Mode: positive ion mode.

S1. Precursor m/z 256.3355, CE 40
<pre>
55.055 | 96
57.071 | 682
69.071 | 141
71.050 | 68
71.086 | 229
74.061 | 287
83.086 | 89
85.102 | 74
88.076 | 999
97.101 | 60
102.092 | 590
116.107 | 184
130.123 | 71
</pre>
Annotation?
By mass alone: 55.055 C4H7+. The spectrum may be mixed. Elutes at 579 s.

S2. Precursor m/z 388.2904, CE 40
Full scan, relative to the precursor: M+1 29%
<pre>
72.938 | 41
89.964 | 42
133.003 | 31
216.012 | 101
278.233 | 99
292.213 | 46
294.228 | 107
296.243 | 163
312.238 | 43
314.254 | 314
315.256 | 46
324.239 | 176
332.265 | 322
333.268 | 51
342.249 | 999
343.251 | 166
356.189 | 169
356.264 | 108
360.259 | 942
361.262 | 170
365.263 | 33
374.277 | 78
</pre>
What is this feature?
Mass differences fit C2H4 to 360.259, CH4O to 356.264, C2H6O to 342.249. Elutes at 581 s.

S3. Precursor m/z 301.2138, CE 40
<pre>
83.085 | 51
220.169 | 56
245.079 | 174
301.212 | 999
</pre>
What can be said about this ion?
Composition C18H30NaO2+; not identified further. Another ion of the same compound would help confirm this. The spectrum may be mixed. Elutes at 581 s.

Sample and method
Organism or sample type: Triticum aestivum
Instrument: Thermo Q Exactive HF-X Orbitrap
This injection: strain: Zhoumai 22; extract: 80% methanol; material: grain; method: positive polarity, C18; cultivar: ZM22; chromatography: Reversed phase; Thermo Hypersil GOLD C18 (100 x 2.1mm, 1.9um)
Data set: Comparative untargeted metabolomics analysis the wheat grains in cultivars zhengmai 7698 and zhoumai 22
